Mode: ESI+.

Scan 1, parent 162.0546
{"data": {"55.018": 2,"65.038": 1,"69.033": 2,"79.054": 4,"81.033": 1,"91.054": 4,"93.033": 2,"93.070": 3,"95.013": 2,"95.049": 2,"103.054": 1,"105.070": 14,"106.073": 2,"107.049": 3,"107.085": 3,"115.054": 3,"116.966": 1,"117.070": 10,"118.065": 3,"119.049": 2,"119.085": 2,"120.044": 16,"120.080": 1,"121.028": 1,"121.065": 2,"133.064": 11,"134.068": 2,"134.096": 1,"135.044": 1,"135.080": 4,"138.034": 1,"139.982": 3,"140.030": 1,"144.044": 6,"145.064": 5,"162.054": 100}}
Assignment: Tentative composition C9H8NO2+. It comes off at 188 s.

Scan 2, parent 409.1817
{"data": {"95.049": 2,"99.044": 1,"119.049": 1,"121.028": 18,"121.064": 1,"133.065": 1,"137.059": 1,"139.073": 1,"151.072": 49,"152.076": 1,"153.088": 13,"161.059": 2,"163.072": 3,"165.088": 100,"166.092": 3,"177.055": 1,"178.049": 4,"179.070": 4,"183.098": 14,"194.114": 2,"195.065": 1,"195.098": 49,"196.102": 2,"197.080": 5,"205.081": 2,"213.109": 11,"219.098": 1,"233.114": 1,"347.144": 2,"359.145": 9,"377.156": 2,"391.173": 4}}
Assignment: Tentative formulas, best first: C19H30NaO8+ (87% of fragment height). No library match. It comes off at 191 s.

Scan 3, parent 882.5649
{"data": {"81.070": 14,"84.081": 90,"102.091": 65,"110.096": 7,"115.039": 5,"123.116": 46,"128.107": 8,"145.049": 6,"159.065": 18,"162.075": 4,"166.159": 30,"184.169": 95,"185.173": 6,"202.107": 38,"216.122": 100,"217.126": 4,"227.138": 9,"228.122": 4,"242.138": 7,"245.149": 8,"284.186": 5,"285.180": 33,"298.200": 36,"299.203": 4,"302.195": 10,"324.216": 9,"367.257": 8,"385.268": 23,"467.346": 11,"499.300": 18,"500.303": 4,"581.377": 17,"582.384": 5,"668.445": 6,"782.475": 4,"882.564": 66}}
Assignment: Small ions: 166.159 C11H20N+, 159.065 C7H11O4+, 145.049 C6H9O4+, 128.107 C7H14NO+, 123.116 C9H15+, 110.096 C7H12N+, 102.091 C5H12NO+, 84.081 C5H10N+, 81.070 C6H9+. Commonly read as 84.081 (lysine or pipecolate immonium), though other structures fit. Formula: undetermined. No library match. It comes off at 185 s.

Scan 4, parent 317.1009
{"data": {"75.044": [7, "C3H7O2+"],"79.054": [8, "C6H7+"],"81.070": [5, "C6H9+"],"86.060": 7,"91.054": [5, "C7H7+"],"93.070": [10, "C7H9+"],"95.049": [13, "C6H7O+"],"102.091": 9,"105.070": [19, "C8H9+"],"107.049": [6, "C7H7O+"],"109.065": [5, "C7H9O+"],"111.044": [5, "C6H7O2+"],"121.065": [100, "C8H9O+"],"122.068": 12,"133.064": [20, "C9H9O+"],"135.080": [8, "C9H11O+"],"144.081": 7,"159.091": 17,"161.059": [19, "C10H9O2+"],"164.070": 7,"172.079": 4,"181.064": [17, "C13H9O+"],"209.059": [16, "C14H9O2+"],"213.091": [10, "C14H13O2+"],"226.062": 9,"241.085": [49, "C15H13O3+ (loss of C2H4O3)"],"242.089": 4,"256.072": 5,"258.088": 6,"272.079": 10,"273.111": [7, "C16H17O4+ (loss of CO2)"],"284.067": 4,"299.090": [83, "C17H15O5+ (loss of H2O)"],"300.094": 8,"301.154": 10,"317.101": [64, "precursor"]}}
Assignment: Ion C17H17O6+, likely [M+H]+ of C17H16O6; structure open. It comes off at 197 s.

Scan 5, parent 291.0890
{"data": {"55.054": [20, "C4H7+"],"67.054": [22, "C5H7+"],"69.070": [13, "C5H9+"],"79.054": [8, "C6H7+"],"81.033": [11, "C5H5O+"],"81.070": [14, "C6H9+"],"85.065": [32, "C5H9O+"],"93.070": [39, "C7H9+"],"95.085": [9, "C7H11+"],"97.028": [9, "C5H5O2+"],"107.085": [21, "C8H11+"],"109.101": [10, "C8H13+"],"117.069": [8, "C9H9+"],"121.064": [32, "C8H9O+"],"123.116": [8, "C9H15+"],"127.039": [14, "C6H7O3+"],"135.080": [44, "C9H11O+"],"139.039": [31, "C7H7O3+"],"139.075": [24, "C8H11O2+"],"143.094": 15,"153.091": [38, "C9H13O2+"],"163.075": [36, "C10H11O2+"],"171.011": [31, "C7H7O3S+"],"173.027": [8, "C7H9O3S+"],"181.085": [100, "C10H13O3+"],"197.080": [8, "C10H13O4+ (loss of C2H6O2S)"],"199.096": [60, "C10H15O4+ (loss of C2H4O2S)"],"202.107": 9,"213.057": [21, "C10H13O3S+ (loss of C2H6O3)"],"217.016": [9, "C8H9O5S+ (loss of C4H10O)"],"227.073": [12, "C11H15O3S+ (loss of CH2O2 + H2O)"],"231.068": [9, "C10H15O4S+ (loss of C2H4O2)"],"245.080": 10,"255.067": [14, "C12H15O4S+ (loss of 2 H2O)"],"273.078": [39, "C12H17O5S+ (loss of H2O)"],"291.087": [9, "precursor"]}}
Assignment: Ion C12H19O6S+, likely [M+H]+ of C12H18O6S; structure open. It comes off at 192 s.

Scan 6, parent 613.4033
{"data": {"76.076": 2,"81.070": [4, "C6H9+"],"84.081": [14, "C5H10N+"],"115.039": 1,"116.107": [100, "C6H14NO+"],"117.110": 3,"123.116": [15, "C9H15+"],"142.122": [6, "C8H16NO+"],"159.065": 3,"166.159": 3,"198.185": 3,"202.107": 2,"216.122": [14, "C10H18NO4+"],"242.138": 1,"298.200": [10, "C16H28NO4+"],"324.216": 1,"399.284": 3,"613.403": [22, "precursor"]}}
Assignment: Tentative composition C32H57N2O9+. It comes off at 190 s.

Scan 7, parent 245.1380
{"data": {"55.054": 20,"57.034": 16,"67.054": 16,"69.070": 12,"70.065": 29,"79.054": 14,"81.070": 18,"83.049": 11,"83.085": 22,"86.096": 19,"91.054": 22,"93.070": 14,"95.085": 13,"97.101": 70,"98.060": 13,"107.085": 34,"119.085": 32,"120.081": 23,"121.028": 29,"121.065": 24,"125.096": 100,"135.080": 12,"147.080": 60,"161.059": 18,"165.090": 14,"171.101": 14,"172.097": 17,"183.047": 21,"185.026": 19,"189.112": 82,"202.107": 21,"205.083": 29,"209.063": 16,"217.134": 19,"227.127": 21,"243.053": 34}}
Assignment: Precursor loses H2O to 227.127, C6H10O5 to 83.085. Small ions: 172.097 C8H14NO3+, 171.101 C9H15O3+, 125.096 C8H13O+, 120.081 C8H10N+, 107.085 C8H11+, 98.060 C5H8NO+, 97.101 C7H13+, 95.085 C7H11+, 93.070 C7H9+, 86.096 C5H12N+, 83.085 C6H11+, 83.049 C5H7O+, 81.070 C6H9+, 79.054 C6H7+, 70.065 C4H8N+, 69.070 C5H9+, 67.054 C5H7+, 57.034 C3H5O+, 55.054 C4H7+. Commonly read as 120.081 (phenylalanine immonium), 86.096 (leucine or isoleucine immonium), 70.065 (proline immonium), though other structures fit. Formula: undetermined. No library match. It comes off at 197 s.

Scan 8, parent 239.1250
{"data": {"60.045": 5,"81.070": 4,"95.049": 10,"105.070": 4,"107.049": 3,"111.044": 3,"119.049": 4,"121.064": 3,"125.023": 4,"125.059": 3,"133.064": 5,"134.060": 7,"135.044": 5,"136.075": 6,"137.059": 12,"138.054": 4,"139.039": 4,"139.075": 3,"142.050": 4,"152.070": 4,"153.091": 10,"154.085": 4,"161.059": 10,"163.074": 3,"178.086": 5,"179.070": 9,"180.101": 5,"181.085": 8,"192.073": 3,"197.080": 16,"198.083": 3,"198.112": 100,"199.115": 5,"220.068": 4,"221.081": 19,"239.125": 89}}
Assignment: Tentative composition C11H20NaO4+. Another ion of the same compound would help confirm this. It comes off at 190 s.

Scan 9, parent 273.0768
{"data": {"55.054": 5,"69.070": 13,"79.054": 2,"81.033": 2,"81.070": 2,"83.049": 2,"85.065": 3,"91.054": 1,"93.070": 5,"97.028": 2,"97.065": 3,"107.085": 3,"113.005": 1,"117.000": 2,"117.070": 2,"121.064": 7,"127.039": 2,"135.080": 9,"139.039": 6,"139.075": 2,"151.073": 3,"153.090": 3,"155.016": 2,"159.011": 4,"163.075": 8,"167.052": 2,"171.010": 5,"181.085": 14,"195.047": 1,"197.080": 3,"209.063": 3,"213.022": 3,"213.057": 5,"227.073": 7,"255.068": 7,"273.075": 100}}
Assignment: Small ions: 139.039 C7H7O3+, 135.080 C9H11O+, 127.039 C6H7O3+, 121.064 C8H9O+, 117.070 C9H9+, 107.085 C8H11+, 97.028 C5H5O2+, 93.070 C7H9+, 91.054 C7H7+, 85.065 C5H9O+, 83.049 C5H7O+, 81.070 C6H9+, 81.033 C5H5O+, 79.054 C6H7+, 69.070 C5H9+, 55.054 C4H7+. Formula: undetermined. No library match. It comes off at 191 s.

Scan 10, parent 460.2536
{"data": {"57.070": 3,"81.033": 1,"81.070": 3,"83.085": 1,"84.081": [8, "C5H10N+"],"85.065": [6, "C5H9O+"],"99.044": [14, "C5H7O2+"],"100.076": 3,"102.091": [5, "C5H12NO+"],"115.039": 4,"116.107": 1,"123.116": [5, "C9H15+"],"126.055": 2,"128.107": 1,"139.073": 2,"144.065": [5, "C6H10NO3+"],"145.049": [5, "C6H9O4+"],"158.081": 3,"159.065": [100, "C7H11O4+"],"160.068": 5,"170.081": 1,"179.070": 1,"184.169": 3,"188.091": 2,"202.107": 1,"246.133": 3,"264.054": 2,"282.064": 4,"303.106": 2,"320.133": [25, "C13H22NO8+"],"321.136": 2,"360.164": [89, "C16H26NO8+"],"361.167": 10,"391.032": 1,"404.191": 1,"460.253": [79, "precursor"]}}
Assignment: Ion C22H38NO9+, likely [M+H]+ of C22H37NO9; structure open. It comes off at 190 s.
Ranked candidates for C22H37NO9 [M+H]+: 18% COC(=O)CCC(=O)OCCOC(=O)CCC(=O)OCCN1C(C)(C)CC(O)CC1(C)C (in silico); 82% none of these

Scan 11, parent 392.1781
{"data": {"57.070": [11, "C4H9+"],"69.070": 1,"71.085": [13, "C5H11+"],"95.049": 2,"99.044": 2,"102.091": 2,"119.049": 1,"120.081": 2,"121.028": 3,"121.064": 1,"136.039": [12, "C7H6NO2+"],"137.059": 1,"139.073": 1,"149.023": [100, "C8H5O3+"],"150.026": 10,"151.072": [5, "C7H12NaO2+"],"153.054": 1,"161.059": 1,"163.072": 2,"165.088": [36, "C8H14NaO2+"],"166.090": 2,"167.033": [10, "C8H7O4+"],"177.088": 2,"178.050": [24, "C9H8NO3+"],"179.053": 1,"179.070": 3,"195.098": [9, "C9H16NaO3+"],"202.180": 2,"205.085": 2,"350.123": 1,"357.134": 1,"359.146": 1,"361.162": 1,"392.178": [81, "precursor"]}}
Assignment: Ion C17H27N3NaO6+, likely [M+Na]+ of C17H27N3O6; structure open. Likely class: Carboxylic acids and derivatives. Another ion of the same compound would help confirm this. It comes off at 193 s.

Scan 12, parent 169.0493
{"data": {"67.054": [4, "C5H7+"],"69.070": [3, "C5H9+ (loss of C3O4)"],"71.049": [2, "C4H7O+ (loss of C4H2O3)"],"79.054": [18, "C6H7+ (loss of C2H2O4)"],"81.033": [6, "C5H5O+ (loss of C3H4O3)"],"81.070": [9, "C6H9+ (loss of C2O4)"],"83.049": [3, "C5H7O+ (loss of C3H2O3)"],"84.959": 2,"85.028": [5, "C4H5O2+ (loss of C4H4O2)"],"93.070": 3,"95.049": [10, "C6H7O+ (loss of C2H2O3)"],"95.085": 11,"97.065": [3, "C6H9O+ (loss of C2O3)"],"99.044": [3, "C5H7O2+ (loss of C3H2O2)"],"105.070": 4,"107.049": [5, "C7H7O+ (loss of CH2O3)"],"107.085": 4,"109.028": [20, "C6H5O2+ (loss of C2H4O2)"],"109.065": 9,"109.101": 9,"111.044": [3, "C6H7O2+ (loss of C2H2O2)"],"123.044": [29, "C7H7O2+ (loss of CH2O2)"],"123.080": 14,"123.117": 5,"127.039": [5, "C6H7O3+ (loss of C2H2O)"],"128.950": 4,"133.101": 5,"141.054": [3, "C7H9O3+ (loss of CO)"],"141.091": 3,"146.961": 5,"150.055": 21,"151.039": [15, "C8H7O3+ (loss of H2O)"],"151.058": 4,"151.075": 15,"151.111": 5,"169.049": [100, "precursor"]}}
Assignment: Ion C8H9O4+, likely [M+H]+ of C8H8O4; structure open. It comes off at 192 s.
Ranked candidates for C8H8O4 [M+H]+: 9% Norcantharidin, O=C1OC(=O)C2C3CCC(O3)C12; 4% 5,7,9-trioxatricyclo[6.3.0.02,6]undec-10-en-4-one, O=C1CC2C(O1)OC1OC=CC12; 87% none of these

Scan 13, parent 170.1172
{"data": {"55.054": [2, "C4H7+"],"58.029": [4, "C2H4NO+"],"69.070": [4, "C5H9+"],"72.044": [5, "C3H6NO+ (loss of C6H10O)"],"79.054": [2, "C6H7+ (loss of C3H9NO2)"],"81.070": [3, "C6H9+ (loss of C3H7NO2)"],"83.085": [5, "C6H11+ (loss of C3H5NO2)"],"85.101": [4, "C6H13+ (loss of C3H3NO2)"],"89.071": 9,"93.070": [2, "C7H9+ (loss of C2H7NO2)"],"95.085": [3, "C7H11+ (loss of C2H5NO2)"],"97.007": 3,"97.065": [7, "C6H9O+ (loss of C3H7NO)"],"100.039": [3, "C4H6NO2+ (loss of C5H10)"],"100.112": [4, "C6H14N+ (loss of C3H2O2)"],"107.085": [4, "C8H11+ (loss of CH5NO2)"],"109.065": [2, "C7H9O+ (loss of C2H7NO)"],"109.101": [3, "C8H13+ (loss of CH3NO2)"],"111.044": [4, "C6H7O2+ (loss of C3H9N)"],"111.080": [4, "C7H11O+ (loss of C2H5NO)"],"114.055": [3, "C5H8NO2+ (loss of C4H8)"],"120.023": 2,"123.080": [2, "C8H11O+ (loss of CH5NO)"],"125.059": [6, "C7H9O2+ (loss of C2H7N)"],"125.096": [3, "C8H13O+ (loss of CH3NO)"],"128.950": 3,"130.008": 3,"138.091": [3, "C8H12NO+ (loss of CH4O)"],"139.074": [2, "C8H11O2+ (loss of CH5N)"],"142.122": [21, "C8H16NO+ (loss of CO)"],"146.961": 4,"148.018": 5,"151.111": 2,"153.054": 3,"153.091": [2, "C9H13O2+ (loss of NH3)"],"170.117": [100, "precursor"]}}
Assignment: Ion C9H16NO2+, likely [M+H]+ of C9H15NO2; structure open. It comes off at 196 s.

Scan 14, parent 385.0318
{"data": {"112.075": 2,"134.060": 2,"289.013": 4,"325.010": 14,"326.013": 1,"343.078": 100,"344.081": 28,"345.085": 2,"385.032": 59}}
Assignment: Tentative composition C14H16Cl2N2NaO5+. Another ion of the same compound would help confirm this. Much of the strong signal is not assigned to this ion. It comes off at 188 s.

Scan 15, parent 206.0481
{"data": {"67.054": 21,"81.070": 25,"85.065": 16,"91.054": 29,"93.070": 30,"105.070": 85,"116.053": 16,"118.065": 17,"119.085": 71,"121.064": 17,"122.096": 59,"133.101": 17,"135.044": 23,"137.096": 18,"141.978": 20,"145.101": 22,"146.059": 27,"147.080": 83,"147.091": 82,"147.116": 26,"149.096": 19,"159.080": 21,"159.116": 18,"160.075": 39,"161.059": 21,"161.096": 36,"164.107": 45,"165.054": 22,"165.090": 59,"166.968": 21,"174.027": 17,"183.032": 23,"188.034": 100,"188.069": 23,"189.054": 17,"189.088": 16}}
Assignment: Small ions: 160.075 C10H10NO+, 118.065 C8H8N+, 91.054 C7H7+, 85.065 C5H9O+, 81.070 C6H9+, 67.054 C5H7+. Commonly read as 91.054 (benzyl or tropylium), though other structures fit. Formula: undetermined. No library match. It comes off at 194 s.

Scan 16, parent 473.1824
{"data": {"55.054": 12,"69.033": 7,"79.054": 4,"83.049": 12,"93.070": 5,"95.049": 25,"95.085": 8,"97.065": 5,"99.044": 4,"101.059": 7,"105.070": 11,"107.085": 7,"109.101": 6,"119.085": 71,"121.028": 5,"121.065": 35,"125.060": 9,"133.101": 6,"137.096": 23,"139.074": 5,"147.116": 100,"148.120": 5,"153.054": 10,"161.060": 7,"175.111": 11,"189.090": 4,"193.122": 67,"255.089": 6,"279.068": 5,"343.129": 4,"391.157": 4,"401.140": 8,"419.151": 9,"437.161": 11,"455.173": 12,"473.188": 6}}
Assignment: Precursor loses H2O to 455.173, 2 H2O to 437.161. Tentative formulas, best first: C22H33O9S+ (100% of fragment height). The first would be C22H32O9S as [M+H]+. If C22H33O9S+: peaks explained: 455.173 C22H31O8S+, 437.161 C22H29O7S+, 419.151 C22H27O6S+, 401.140 C22H25O5S+, 391.157 C21H27O5S+, 279.068 C14H15O4S+, 255.089 C9H19O6S+, 193.122 C12H17O2+, 189.090 C12H13O2+, 175.111 C12H15O+, 161.060 C10H9O2+, 153.054 C8H9O3+, 147.116 C11H15+, 139.074 C8H11O2+, 137.096 C9H13O+, 133.101 C10H13+, 125.060 C7H9O2+, 121.065 C8H9O+, 121.028 C7H5O2+, 119.085 C9H11+, 109.101 C8H13+, 107.085 C8H11+, 105.070 C8H9+, 101.059 C5H9O2+, 99.044 C5H7O2+, 97.065 C6H9O+, 95.085 C7H11+, 95.049 C6H7O+, 93.070 C7H9+, 83.049 C5H7O+, 79.054 C6H7+, 69.033 C4H5O+, 55.054 C4H7+. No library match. It comes off at 189 s.

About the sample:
Species: Alternaria
MS platform: Q Exactive
Study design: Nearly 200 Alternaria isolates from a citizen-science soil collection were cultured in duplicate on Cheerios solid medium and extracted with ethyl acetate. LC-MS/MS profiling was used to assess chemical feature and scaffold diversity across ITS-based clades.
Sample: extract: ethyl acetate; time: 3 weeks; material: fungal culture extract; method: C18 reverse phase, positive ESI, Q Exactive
Study: Chemical and Genetic Fungal Diversity
